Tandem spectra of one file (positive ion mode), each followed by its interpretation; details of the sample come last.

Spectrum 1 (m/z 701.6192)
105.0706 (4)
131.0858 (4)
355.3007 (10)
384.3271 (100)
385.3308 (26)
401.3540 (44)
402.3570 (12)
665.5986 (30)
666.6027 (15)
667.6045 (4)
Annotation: Best ion formula, uncertain: C44H81N2O4+. tR 9.6 min.
Possible structures for C44H80N2O4 [M+H]+ (probability): CCCCCCC(O)CCCCCCCCCCC(=O)NCc1cccc(CNC(=O)CCCCCCCCCCC(O)CCCCCC)c1, p=0.28; CCCCCCC(O)CCCCCCCCCCC(=O)NCc1ccc(CNC(=O)CCCCCCCCCCC(O)CCCCCC)cc1, p=0.17; CCCCCCCC(O)CCCCCCCCCC(=O)NCc1cccc(CNC(=O)CCCCCCCCCC(O)CCCCCCC)c1, p=0.03; not listed, p=0.52
Peaks: 665.5986 C44H77N2O2+ (loss of 2 H2O); 401.3540 C26H45N2O+; 384.3271 C26H42NO+; 355.3007 C25H39O+; 105.0706 C8H9+

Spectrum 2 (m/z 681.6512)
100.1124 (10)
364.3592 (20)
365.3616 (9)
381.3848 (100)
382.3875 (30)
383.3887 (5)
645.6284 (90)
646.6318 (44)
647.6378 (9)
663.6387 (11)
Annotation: [M+H]+ of C42H84N2O4; a weak lead is CCCCCCC(O)CCCCCCCCCCC(=O)NCCCCCCNC(=O)CCCCCCCCCCC(O)CCCCCC or something close to it. tR 9.6 min.
Possible structures for C42H84N2O4 [M+H]+ (probability): CCCCCCC(O)CCCCCCCCCCC(=O)NCCCCCCNC(=O)CCCCCCCCCCC(O)CCCCCC, p=0.51; CCCCCCCCC(O)CCCCCCCCC(=O)NCCCCCCNC(=O)CCCCCCCCC(O)CCCCCCCC, p=0.04; not listed, p=0.45
Peaks: 663.6387 C42H83N2O3+ (loss of H2O); 645.6284 C42H81N2O2+ (loss of 2 H2O); 381.3848 C24H49N2O+; 364.3592 C24H46NO+; 100.1124 C6H14N+

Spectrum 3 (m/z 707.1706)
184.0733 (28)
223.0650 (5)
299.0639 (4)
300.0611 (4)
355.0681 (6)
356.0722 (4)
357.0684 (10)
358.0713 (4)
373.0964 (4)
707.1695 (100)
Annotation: Reads as siloxane background ion. A better scan would help confirm this. tR 10.0 min.

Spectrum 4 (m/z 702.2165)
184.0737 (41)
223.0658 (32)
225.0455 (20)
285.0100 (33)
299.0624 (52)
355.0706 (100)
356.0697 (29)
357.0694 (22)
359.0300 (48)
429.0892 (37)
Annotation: Reads as siloxane background ion. tR 10.0 min.

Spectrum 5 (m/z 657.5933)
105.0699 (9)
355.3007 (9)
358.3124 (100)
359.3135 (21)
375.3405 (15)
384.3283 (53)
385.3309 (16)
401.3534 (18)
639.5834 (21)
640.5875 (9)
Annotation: Best ion formula, uncertain: C42H77N2O3+. tR 10.5 min.
Peaks: 639.5834 C42H75N2O2+ (loss of H2O); 401.3534 C26H45N2O+; 384.3283 C26H42NO+; 375.3405 C24H43N2O+; 358.3124 C24H40NO+; 355.3007 C25H39O+; 105.0699 C8H9+

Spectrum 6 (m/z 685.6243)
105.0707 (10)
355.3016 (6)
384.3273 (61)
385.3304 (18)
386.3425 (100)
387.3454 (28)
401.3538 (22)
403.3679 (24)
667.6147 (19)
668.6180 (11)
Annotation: Best ion formula, uncertain: C44H81N2O3+. tR 11.1 min.
Possible structures for C44H80N2O3 [M+H]+ (probability): CCCCCCCCCCCCCCCCCC(=O)NCc1cccc(CNC(=O)CCCCCCCCCCC(O)CCCCCC)c1, p=0.26; not listed, p=0.74
Peaks: 667.6147 C44H79N2O2+ (loss of H2O); 403.3679 C26H47N2O+; 401.3538 C26H45N2O+; 386.3425 C26H44NO+; 384.3273 C26H42NO+; 355.3016 C25H39O+; 105.0707 C8H9+

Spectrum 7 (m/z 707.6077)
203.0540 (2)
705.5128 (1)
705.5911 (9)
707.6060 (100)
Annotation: Best ion formula, uncertain: C44H84ClN2S+. A better scan would help confirm this. tR 11.1 min.

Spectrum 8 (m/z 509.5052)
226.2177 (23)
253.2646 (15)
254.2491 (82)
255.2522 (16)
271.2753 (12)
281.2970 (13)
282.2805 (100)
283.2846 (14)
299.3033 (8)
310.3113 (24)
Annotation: [M+H]+ of C32H64N2O2; a weak lead is N-[2-(tetradecanoylamino)ethyl]hexadecanamide, CCCCCCCCCCCCCCCC(=O)NCCNC(=O)CCCCCCCCCCCCC or something close to it. Class: Fatty Acyls. tR 11.2 min.
Possible structures for C32H64N2O2 [M+H]+ (probability): N-[2-(tetradecanoylamino)ethyl]hexadecanamide, CCCCCCCCCCCCCCCC(=O)NCCNC(=O)CCCCCCCCCCCCC, p=0.50; not listed, p=0.50
Peaks: 310.3113 C20H40NO+ (loss of C12H25NO); 282.2805 C18H36NO+; 281.2970 C18H37N2+; 271.2753 C16H35N2O+; 254.2491 C16H32NO+; 253.2646 C16H33N2+; 226.2177 C14H28NO+

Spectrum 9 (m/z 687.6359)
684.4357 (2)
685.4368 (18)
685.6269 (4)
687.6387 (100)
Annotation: Composition C42H84N2NaO3+; not identified further. Another ion of the same compound would help confirm this. tR 11.3 min.

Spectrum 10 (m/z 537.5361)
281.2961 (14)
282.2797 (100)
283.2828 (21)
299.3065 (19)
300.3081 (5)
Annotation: [M+H]+ of C34H68N2O2; a weak lead is N-[2-(hexadecanoylamino)ethyl]hexadecanamide, CCCCCCCCCCCCCCCC(=O)NCCNC(=O)CCCCCCCCCCCCCCC or something close to it. Class: Fatty Acyls. tR 12.0 min.
Possible structures for C34H68N2O2 [M+H]+ (probability): N-[2-(hexadecanoylamino)ethyl]hexadecanamide, CCCCCCCCCCCCCCCC(=O)NCCNC(=O)CCCCCCCCCCCCCCC, p=0.68; not listed, p=0.32
Peaks: 299.3065 C18H39N2O+; 282.2797 C18H36NO+; 281.2961 C18H37N2+

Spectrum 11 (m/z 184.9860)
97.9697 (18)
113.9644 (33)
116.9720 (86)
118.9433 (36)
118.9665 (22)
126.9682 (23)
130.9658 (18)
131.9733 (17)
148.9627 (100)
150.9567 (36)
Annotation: Reads as inorganic or metal-containing ion. tR 13.3 min.

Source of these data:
Source given for the study: food fermentation metagenome
MS platform: maXis
Preparation in this study: Standard ethanol extraction; C18 reversed-phase UHPLC; Bruker maXis Impact QTOF, positive mode data-dependent MS/MS.
Study design: Beverage samples (teas, coffees, juices, sodas, milks, beers, wines, fermented drinks) were profiled by untargeted LC-MS/MS after ethanol extraction. The study catalogues food metabolomes for a food ontology; there is no treatment design.
This injection: method: C18 UHPLC, positive mode, maXis Impact; extract: ethanol; material: HM blueberry kombucha; just opened- long 2ndary ferment; beverage type: kombucha
Data set: GFOP - Food - Beverage - plate28 beverage
